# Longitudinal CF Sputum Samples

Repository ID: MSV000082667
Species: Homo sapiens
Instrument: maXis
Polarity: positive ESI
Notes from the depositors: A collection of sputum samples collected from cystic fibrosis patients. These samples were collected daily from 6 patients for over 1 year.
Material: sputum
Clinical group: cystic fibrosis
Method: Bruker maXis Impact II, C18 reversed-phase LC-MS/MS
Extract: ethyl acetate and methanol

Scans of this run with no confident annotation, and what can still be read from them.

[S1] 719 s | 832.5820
146.9830 (44, C4H4O4P+), 184.0747 (100), 185.0775 (13), 627.5417 (12), 649.5112 (42), 650.5198 (21), 773.5093 (39, C43H75NaO8P+), 774.5032 (14, C42H74NNaO8P+), 775.5193 (19, C43H77NaO8P+), 832.5793 (72, C46H84NNaO8P+ precursor)
ID: Tentative composition C46H84NNaO8P+. Likely class: Glycerophospholipids. Estimated probability 0.61.

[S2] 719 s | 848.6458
148.9867 (7), 184.0741 (100), 598.4946 (9, C35H69NO4P+), 644.6016 (8), 645.6122 (7), 723.4780 (12), 780.5643 (9), 789.5672 (18), 846.6189 (9), 848.6559 (25, C50H91NO7P+ precursor)
ID: C50H91NO7P+; most likely C50H90NO7P as [M+H]+. No structure assigned. Likely class: Glycerophospholipids. This scan alone may not settle the call. Estimated probability 0.81.

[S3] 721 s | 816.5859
146.9819 (9), 184.0743 (100), 185.0772 (10), 611.5363 (9, C41H71O3+), 633.5239 (9), 755.4984 (5), 757.5134 (41, C45H74O7P+), 758.5168 (14), 759.5215 (6), 816.5825 (34, C48H83NO7P+ precursor)
ID: A weak lead: PC O-40:8, C48H82NO7P, [M+H]+. This scan alone may not settle the call. Estimated probability 0.68.

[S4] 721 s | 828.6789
120.9698 (3), 125.0013 (3), 146.9827 (11, C4H4O4P+), 184.0741 (100), 185.0763 (3), 649.5204 (6, C36H74O7P+), 773.5015 (8), 783.5292 (4), 824.6400 (6), 826.6648 (13)
ID: Tentative composition C48H95NO7P+. Estimated probability 0.67.

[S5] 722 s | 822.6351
184.0741 (100), 185.0795 (4), 619.5875 (4), 759.5228 (3), 760.5350 (3), 763.5597 (7, C45H80O7P+), 764.5644 (4), 765.5797 (4, C45H82O7P+), 818.5891 (5), 822.6295 (13, C48H89NO7P+ precursor)
ID: Probably PC O-40:5, C48H88NO7P, as [M+H]+. Estimated probability 0.75.

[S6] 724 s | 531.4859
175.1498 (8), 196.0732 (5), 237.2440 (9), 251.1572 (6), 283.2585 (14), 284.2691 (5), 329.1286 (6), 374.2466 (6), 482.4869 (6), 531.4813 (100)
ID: Tentative composition C32H64N2NaO2+. Another ion of the same compound would help confirm this.

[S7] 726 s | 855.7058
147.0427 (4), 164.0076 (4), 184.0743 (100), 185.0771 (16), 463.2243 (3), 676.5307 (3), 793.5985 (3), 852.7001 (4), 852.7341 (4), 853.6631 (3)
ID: A weak lead: PC O-42:3, C50H96NO7P, [M+H]+. The selected precursor is its M+1 isotope peak. Estimated probability 0.64.

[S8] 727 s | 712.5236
97.1041 (7), 137.1345 (7), 184.0734 (100), 195.0976 (7), 452.2700 (6), 529.4562 (6), 575.4832 (7), 645.5723 (12), 653.4623 (24), 654.4532 (8, C36H65NO7P+)
ID: A weak lead: PC O-32:4, C40H74NO7P, [M+H]+. Estimated probability 0.51.

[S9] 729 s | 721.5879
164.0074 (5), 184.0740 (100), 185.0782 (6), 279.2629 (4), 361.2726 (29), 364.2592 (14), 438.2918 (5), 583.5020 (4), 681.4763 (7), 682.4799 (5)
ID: Tentative composition C40H83NO7P+. The selected precursor is its M+1 isotope peak. Estimated probability 0.70.

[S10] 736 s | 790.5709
146.9839 (5, C4H4O4P+), 184.0743 (100), 185.0772 (3), 607.5013 (7), 731.4977 (14, C41H73NaO7P+), 732.4996 (8), 733.5035 (4), 790.5710 (13, C44H82NNaO7P+ precursor)
ID: Tentative composition C44H82NNaO7P+. Likely class: Glycerophospholipids. Estimated probability 0.74.

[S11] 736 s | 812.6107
146.9826 (10, C4H4O4P+), 184.0746 (100), 185.0777 (8), 625.5173 (4, C34H74O7P+), 749.4968 (4), 757.5134 (17), 758.5290 (4), 808.5930 (6), 810.5991 (12), 812.6157 (7, C46H87NO8P+ precursor)
ID: C46H87NO8P+; most likely C46H86NO8P as [M+H]+. No structure assigned. Likely class: Glycerophospholipids. Estimated probability 0.91.

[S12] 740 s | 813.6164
184.0737 (100), 185.0757 (8), 207.9985 (5, C5H7NO6P+), 611.5372 (7), 626.5163 (4), 633.5229 (12), 757.5121 (31), 758.5186 (9), 810.6099 (8), 811.5981 (7)
ID: Tentative composition C45H86N2O8P+. This scan alone may not settle the call. Estimated probability 0.65.

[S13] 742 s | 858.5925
146.0051 (12), 184.0734 (100), 185.0693 (8), 442.2155 (9), 653.5629 (18), 675.5267 (13), 731.5353 (9, C44H76O6P+), 791.5647 (10), 792.5884 (8, C46H83NO7P+), 799.5240 (27, C47H76O8P+)
ID: C50H85NO8P+; most likely C50H84NO8P as [M+H]+. No structure assigned. This scan alone may not settle the call. Estimated probability 0.74.

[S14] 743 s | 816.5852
86.1009 (12), 146.9834 (20, C4H4O4P+), 184.0747 (90), 611.5351 (16), 633.5211 (35), 634.5181 (14), 757.5106 (100, C43H75NaO7P+), 758.5163 (55), 759.5179 (16), 816.5889 (55, C46H84NNaO7P+ precursor)
ID: Tentative composition C46H84NNaO7P+. Likely class: Glycerophospholipids. Estimated probability 0.66.

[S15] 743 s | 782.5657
146.9829 (15, C4H4O4P+), 184.0743 (100), 185.0784 (6), 599.4993 (6, C39H67O4+), 721.4783 (6), 723.4962 (6, C41H72O8P+), 724.5079 (3), 780.5464 (8), 782.5615 (12, C44H81NO8P+ precursor)
ID: Tentative composition C44H81NO8P+. Likely class: Glycerophospholipids. Estimated probability 0.70.

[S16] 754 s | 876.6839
184.0752 (100), 729.5546 (7, C45H78O5P+), 768.5000 (7), 808.5812 (21), 809.5696 (9), 815.5938 (10), 817.6166 (22), 819.6368 (10), 874.6574 (15), 876.6854 (23, C52H95NO7P+ precursor)
ID: Probably PC O-44:6, C52H94NO7P, as [M+H]+. Estimated probability 0.75.

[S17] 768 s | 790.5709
146.9835 (11, C4H4O4P+), 184.0748 (100), 185.0755 (6), 607.5043 (8), 608.5107 (4), 731.4969 (25, C41H73NaO7P+), 732.5005 (11), 733.5070 (5, C41H75NaO7P+), 735.5303 (4), 790.5703 (16, C44H82NNaO7P+ precursor)
ID: Tentative composition C44H82NNaO7P+. Likely class: Glycerophospholipids. Estimated probability 0.74.

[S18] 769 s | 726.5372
135.1196 (24), 184.0742 (19), 279.2690 (32, C19H35O+), 337.2716 (39, C21H37O3+), 339.2892 (100, C21H39O3+), 361.2699 (90, C23H37O3+), 362.2789 (39, C19H41NO3P+), 364.2663 (30), 441.2351 (24, C23H38O6P+), 561.5239 (29, C37H69O3+)
ID: Tentative composition C41H77NO7P+. This scan alone may not settle the call. Estimated probability 0.86.

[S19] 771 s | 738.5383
146.9813 (3), 184.0751 (100), 185.0765 (11), 502.3222 (3), 683.4928 (6, C39H72O7P+)
ID: C42H77NO7P+; most likely C42H76NO7P as [M+H]+. No structure assigned. This scan alone may not settle the call. Estimated probability 0.77.

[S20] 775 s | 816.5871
146.9841 (17, C4H4O4P+), 184.0745 (100), 185.0767 (9), 611.5480 (6), 633.5170 (18), 634.5208 (8), 757.5101 (36, C43H75NaO7P+), 758.5142 (18), 759.5208 (10, C43H77NaO7P+), 816.5867 (36, C46H84NNaO7P+ precursor)
ID: Tentative composition C46H84NNaO7P+. Likely class: Glycerophospholipids. Estimated probability 0.66.

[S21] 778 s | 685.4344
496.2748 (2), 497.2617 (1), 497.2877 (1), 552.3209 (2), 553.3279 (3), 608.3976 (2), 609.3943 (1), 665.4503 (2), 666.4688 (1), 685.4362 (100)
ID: Tentative composition C42H63NaO4P+. Another ion of the same compound would help confirm this.

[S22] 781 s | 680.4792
439.2048 (9, C26H32O4P+), 495.2658 (79, C30H40O4P+), 496.2680 (24), 551.3265 (100, C34H48O4P+), 552.3301 (39), 607.3914 (88, C38H56O4P+), 608.3958 (35), 663.4503 (56, C42H64O4P+), 664.4530 (29, C41H63NO4P+), 665.4558 (8)
ID: Tentative composition C42H67NO4P+. Likely class: Organic phosphoric acids and derivatives. Estimated probability 0.86.

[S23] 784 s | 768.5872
146.9830 (5, C4H4O4P+), 184.0746 (100), 185.0771 (5), 563.5381 (4), 709.5131 (10, C41H74O7P+), 710.5217 (4), 768.5888 (15, C44H83NO7P+ precursor)
ID: Tentative composition C44H83NO7P+. Likely class: Glycerophospholipids. This scan alone may not settle the call. Estimated probability 0.87.

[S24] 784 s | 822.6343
146.9833 (10, C4H4O4P+), 184.0743 (100), 185.0787 (6), 763.5712 (10), 764.5656 (7), 765.5746 (5, C45H82O7P+), 820.6164 (6), 822.6461 (14)
ID: Probably PC O-40:5, C48H88NO7P, as [M+H]+. This scan alone may not settle the call. Estimated probability 0.87.

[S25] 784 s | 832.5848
146.9863 (12), 166.0998 (9), 184.0748 (100), 185.0756 (12), 361.2701 (8, C23H37O3+), 649.5139 (22), 651.5243 (16), 773.5111 (15, C45H74O8P+), 775.5209 (14, C45H76O8P+), 832.5757 (31, C48H83NO8P+ precursor)
ID: Probably PC 40:7, C48H82NO8P, as [M+H]+. Estimated probability 0.83.

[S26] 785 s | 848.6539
146.9820 (8), 147.0059 (8), 163.1082 (8), 184.0752 (100), 184.1184 (8), 780.5438 (8), 789.5823 (11, C47H82O7P+), 790.5638 (8), 844.6455 (9), 846.6105 (7)
ID: A weak lead: PC O-42:6, C50H90NO7P, [M+H]+. Estimated probability 0.58.

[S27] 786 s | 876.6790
184.0746 (100), 669.5938 (8, C41H82O4P+), 815.6006 (12), 817.5998 (15), 818.5963 (10, C48H85NO7P+), 819.6247 (10, C49H88O7P+), 819.6799 (10), 872.6484 (8), 874.6660 (17), 876.6817 (40, C52H95NO7P+ precursor)
ID: A weak lead: PC O-44:6, C52H94NO7P, [M+H]+. Estimated probability 0.58.

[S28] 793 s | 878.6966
146.9844 (7, C4H4O4P+), 184.0740 (100), 185.0781 (7), 603.5303 (8), 817.6099 (21), 819.6168 (9, C49H88O7P+), 820.6189 (6, C48H87NO7P+), 875.6618 (5), 876.6818 (26), 878.6933 (29, C52H97NO7P+ precursor)
ID: C52H97NO7P+; most likely C52H96NO7P as [M+H]+. No structure assigned. Estimated probability 0.80.

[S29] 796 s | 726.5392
111.1205 (17), 184.0754 (63), 337.2749 (97, C21H37O3+), 338.2775 (26), 339.2900 (100, C21H39O3+), 361.2732 (53, C23H37O3+), 362.2731 (20), 363.2845 (22), 364.2604 (22), 390.2779 (19)
ID: Tentative composition C41H77NO7P+. Likely class: Glycerophospholipids. Estimated probability 0.79.

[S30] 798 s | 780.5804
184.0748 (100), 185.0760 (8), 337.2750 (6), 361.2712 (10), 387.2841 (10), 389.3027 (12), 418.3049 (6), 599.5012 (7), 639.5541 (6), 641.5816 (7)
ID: Tentative composition C45H81NO7P+. The selected precursor is its M+2 isotope peak. Estimated probability 0.80.
